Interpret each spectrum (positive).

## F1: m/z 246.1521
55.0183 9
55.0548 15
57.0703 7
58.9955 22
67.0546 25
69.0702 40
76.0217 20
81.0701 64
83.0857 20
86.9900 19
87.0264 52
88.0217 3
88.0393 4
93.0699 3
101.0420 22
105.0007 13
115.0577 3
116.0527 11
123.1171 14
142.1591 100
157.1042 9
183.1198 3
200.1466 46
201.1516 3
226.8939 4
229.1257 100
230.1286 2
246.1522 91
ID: [M+H]+ of C12H23NO2S, probably 2-octyl-1,3-thiazolidine-4-carboxylic acid, CCCCCCCCC1NC(C(=O)O)CS1. Class: Carboxylic acids and derivatives. Estimated probability 0.70. Retention time: 263 s.
Peaks: 246.1522 C12H24NO2S+ precursor | 229.1257 C12H21O2S+ (NH3 lost) | 200.1466 C11H22NS+ (CH2O2 lost) | 157.1042 C9H17S+ (C3H7NO2 lost) | 142.1591 C9H20N+ | 123.1171 C9H15+ | 116.0527 C5H10NS+ | 105.0007 C3H5O2S+ | 101.0420 C5H9S+ | 87.0264 C4H7S+ | 86.9900 C3H3OS+ | 83.0857 C6H11+ | 81.0701 C6H9+ | 76.0217 C2H6NS+ | 69.0702 C5H9+ | 67.0546 C5H7+ | 58.9955 C2H3S+ | 57.0703 C4H9+ (piece *CCCC) | 55.0548 C4H7+ | 55.0183 C3H3O+
Structure candidates for C12H23NO2S [M+H]+, most likely first: 2-octyl-1,3-thiazolidine-4-carboxylic acid, CCCCCCCCC1NC(C(=O)O)CS1 (70%) | something else (30%)

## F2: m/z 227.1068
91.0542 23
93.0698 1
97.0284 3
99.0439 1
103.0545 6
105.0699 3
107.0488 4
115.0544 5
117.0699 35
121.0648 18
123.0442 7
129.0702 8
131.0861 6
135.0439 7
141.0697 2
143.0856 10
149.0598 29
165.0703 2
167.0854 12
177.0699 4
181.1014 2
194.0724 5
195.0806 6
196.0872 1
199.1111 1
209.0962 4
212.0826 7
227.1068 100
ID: [M+H]+ of C15H14O2; best candidate, uncertain: Pinosylvin methyl ether, COc1cc(O)cc(C=Cc2ccccc2)c1. Class: Stilbenes. Estimated probability 0.65. Retention time: 265 s.
Peaks: 227.1068 C15H15O2+ precursor | 212.0826 C14H12O2+• | 209.0962 C15H13O+ (H2O lost) | 195.0806 C14H11O+ (CH4O lost) | 194.0724 C14H10O+• | 181.1014 C14H13+ (CH2O2 lost) | 177.0699 C14H9+ (CH6O2 lost) | 167.0854 C13H11+ (C2H4O2 lost) | 165.0703 C13H9+ (C2H6O2 lost) | 149.0598 C9H9O2+ (C6H6 lost) | 143.0856 C11H11+ (C4H4O2 lost) | 141.0697 C11H9+ (C4H6O2 lost) | 135.0439 C8H7O2+ (C7H8 lost) | 131.0861 C10H11+ (C5H4O2 lost) | 129.0702 C10H9+ (C5H6O2 lost) | 123.0442 C7H7O2+ | 121.0648 C8H9O+ | 117.0699 C9H9+ | 115.0544 C9H7+ | 107.0488 C7H7O+ | 105.0699 C8H9+ | 103.0545 C8H7+ | 97.0284 C5H5O2+ | 91.0542 C7H7+
Structure candidates for C15H14O2 [M+H]+, most likely first: Pinosylvin methyl ether, COc1cc(O)cc(C=Cc2ccccc2)c1 (65%) | C=C1C(OC)=CC(=O)C1C=Cc1ccccc1 (4%) | 5-methoxy-2-[(E)-2-phenylethenyl]phenol, COc1ccc(C=Cc2ccccc2)c(O)c1 (3%) | something else (28%)

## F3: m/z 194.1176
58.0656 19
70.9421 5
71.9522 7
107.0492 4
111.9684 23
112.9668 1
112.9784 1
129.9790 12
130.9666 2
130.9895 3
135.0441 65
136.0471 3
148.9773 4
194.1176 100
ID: [M]+ of C11H16NO2; best candidate, uncertain: (4-carboxyphenyl)methyl-trimethylazanium, C[N+](C)(C)Cc1ccc(C(=O)O)cc1. Estimated probability 0.53. Retention time: 266 s.
Peaks: 194.1176 C11H16NO2+ precursor | 135.0441 C8H7O2+ (C3H9N lost) | 107.0492 C7H7O+ (C4H9NO lost) | 58.0656 C3H8N+
Structure candidates for C11H16NO2 [M]+, most likely first: (4-carboxyphenyl)methyl-trimethylazanium, C[N+](C)(C)Cc1ccc(C(=O)O)cc1 (53%) | something else (47%)

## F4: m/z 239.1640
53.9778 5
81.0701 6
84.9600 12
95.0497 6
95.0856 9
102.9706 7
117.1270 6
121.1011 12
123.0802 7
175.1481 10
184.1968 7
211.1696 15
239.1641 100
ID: Tentative composition C14H23O3+. Estimated probability 0.86. Retention time: 266 s.
Peaks: 239.1641 C14H23O3+ precursor | 211.1696 C13H23O2+ (CO lost) | 175.1481 C13H19+ (CH2O2 + H2O lost) | 123.0802 C8H11O+ | 121.1011 C9H13+ | 117.1270 C7H17O+ | 95.0856 C7H11+ | 95.0497 C6H7O+ | 81.0701 C6H9+
Structure candidates for C14H22O3 [M+H]+, most likely first: C=CC1(C)CC(O)C2OC3(CCCCC3)OC21 (10%) | something else (90%)

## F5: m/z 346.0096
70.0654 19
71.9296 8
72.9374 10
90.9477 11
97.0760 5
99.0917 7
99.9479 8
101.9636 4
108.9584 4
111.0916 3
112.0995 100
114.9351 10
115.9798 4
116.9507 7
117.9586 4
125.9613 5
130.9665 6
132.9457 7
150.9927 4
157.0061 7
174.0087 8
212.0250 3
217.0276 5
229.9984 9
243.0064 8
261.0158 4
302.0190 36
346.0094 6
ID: Probably not a sample metabolite as such: iron adduct ion, FeC10H14N2O8+. Estimated probability 0.67. Retention time: 267 s.

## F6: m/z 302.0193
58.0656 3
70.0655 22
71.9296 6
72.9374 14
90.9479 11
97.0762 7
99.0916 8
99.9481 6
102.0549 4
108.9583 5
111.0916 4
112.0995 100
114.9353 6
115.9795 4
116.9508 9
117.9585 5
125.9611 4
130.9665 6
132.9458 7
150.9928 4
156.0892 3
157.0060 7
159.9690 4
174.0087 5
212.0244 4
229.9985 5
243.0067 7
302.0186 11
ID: No formula scored well. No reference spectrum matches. Retention time: 268 s.

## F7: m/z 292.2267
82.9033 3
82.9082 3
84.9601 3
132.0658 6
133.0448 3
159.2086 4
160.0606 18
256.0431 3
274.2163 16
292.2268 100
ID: Tentative composition C18H30NO2+. Retention time: 271 s.

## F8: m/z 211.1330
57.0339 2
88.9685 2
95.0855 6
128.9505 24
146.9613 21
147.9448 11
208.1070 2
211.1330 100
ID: Tentative composition C12H19O3+. The call may need more than this one scan. Retention time: 273 s.

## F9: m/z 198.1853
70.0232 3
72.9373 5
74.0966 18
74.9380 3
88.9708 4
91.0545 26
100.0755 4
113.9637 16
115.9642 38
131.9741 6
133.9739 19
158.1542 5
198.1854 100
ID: Tentative composition C12H24NO+. This scan alone may not settle the call. Retention time: 274 s.

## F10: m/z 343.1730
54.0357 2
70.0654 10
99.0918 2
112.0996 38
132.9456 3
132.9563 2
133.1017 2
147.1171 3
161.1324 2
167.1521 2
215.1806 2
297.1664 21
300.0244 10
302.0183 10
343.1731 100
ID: No formula scored well. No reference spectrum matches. Retention time: 278 s.

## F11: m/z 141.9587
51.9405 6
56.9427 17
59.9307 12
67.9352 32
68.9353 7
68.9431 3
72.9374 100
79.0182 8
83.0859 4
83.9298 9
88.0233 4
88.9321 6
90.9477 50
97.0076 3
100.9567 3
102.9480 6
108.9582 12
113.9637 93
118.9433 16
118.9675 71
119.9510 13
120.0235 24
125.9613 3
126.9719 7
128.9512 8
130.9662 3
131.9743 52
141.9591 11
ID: Likely inorganic or metal-containing ion. Estimated probability 0.80. Retention time: 279 s.

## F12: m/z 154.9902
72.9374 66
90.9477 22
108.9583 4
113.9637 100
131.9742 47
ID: Likely inorganic or metal-containing ion. Estimated probability 0.80. Retention time: 279 s.

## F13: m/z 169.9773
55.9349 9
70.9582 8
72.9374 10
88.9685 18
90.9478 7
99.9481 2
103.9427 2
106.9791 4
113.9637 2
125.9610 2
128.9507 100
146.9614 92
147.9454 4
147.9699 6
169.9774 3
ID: Likely inorganic or metal-containing ion. Estimated probability 0.80. Retention time: 279 s.

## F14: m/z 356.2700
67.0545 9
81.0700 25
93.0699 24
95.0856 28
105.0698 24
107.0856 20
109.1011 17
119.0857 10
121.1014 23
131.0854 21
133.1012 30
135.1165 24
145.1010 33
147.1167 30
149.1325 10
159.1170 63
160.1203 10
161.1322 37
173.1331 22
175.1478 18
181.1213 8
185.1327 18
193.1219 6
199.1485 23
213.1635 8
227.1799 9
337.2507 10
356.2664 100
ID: Candidate ion formulas, none certain: C22H34N3O+, score 0.12. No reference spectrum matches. Retention time: 280 s.

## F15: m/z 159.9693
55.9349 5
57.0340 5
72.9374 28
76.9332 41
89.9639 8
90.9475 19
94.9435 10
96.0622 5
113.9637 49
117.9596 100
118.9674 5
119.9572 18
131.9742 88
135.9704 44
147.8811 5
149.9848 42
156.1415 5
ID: Likely inorganic or metal-containing ion. Estimated probability 0.80. Retention time: 282 s.

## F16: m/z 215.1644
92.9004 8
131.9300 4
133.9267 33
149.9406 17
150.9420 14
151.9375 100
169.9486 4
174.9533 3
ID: Likely inorganic or metal-containing ion. Estimated probability 0.80. Retention time: 282 s.

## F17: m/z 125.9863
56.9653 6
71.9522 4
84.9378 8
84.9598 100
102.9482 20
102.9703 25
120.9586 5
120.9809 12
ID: Likely inorganic or metal-containing ion. Estimated probability 0.80. Retention time: 282 s.

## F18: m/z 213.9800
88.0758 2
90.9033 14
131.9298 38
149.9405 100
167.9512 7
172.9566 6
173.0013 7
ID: Likely inorganic or metal-containing ion. Estimated probability 0.80. Retention time: 286 s.

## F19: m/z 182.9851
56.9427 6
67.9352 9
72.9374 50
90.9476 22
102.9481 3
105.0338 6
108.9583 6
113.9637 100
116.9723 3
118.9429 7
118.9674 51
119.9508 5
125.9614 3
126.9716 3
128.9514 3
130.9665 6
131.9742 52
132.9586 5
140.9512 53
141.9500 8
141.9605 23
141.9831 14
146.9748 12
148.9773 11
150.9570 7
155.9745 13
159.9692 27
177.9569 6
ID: Likely inorganic or metal-containing ion. Estimated probability 0.80. Retention time: 287 s.

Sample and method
Species: Rattus norvegicus
Mass spectrometer: Q Exactive
Preparation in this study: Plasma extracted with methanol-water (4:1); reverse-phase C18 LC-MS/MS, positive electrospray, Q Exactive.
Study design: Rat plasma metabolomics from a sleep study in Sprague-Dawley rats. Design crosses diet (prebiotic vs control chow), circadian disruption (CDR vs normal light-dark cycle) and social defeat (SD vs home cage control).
Extract: methanol-water (4:1)
Method: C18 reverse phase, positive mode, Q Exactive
Light cycle: normal light-dark
Material: blood plasma
Latitude and longitude as deposited: 40.10 N, 102.50 W
Strain: Sprague-Dawley
Time: day 60
Treatment: control diet
Project: ONR Primary - Rat - plasma
MassIVE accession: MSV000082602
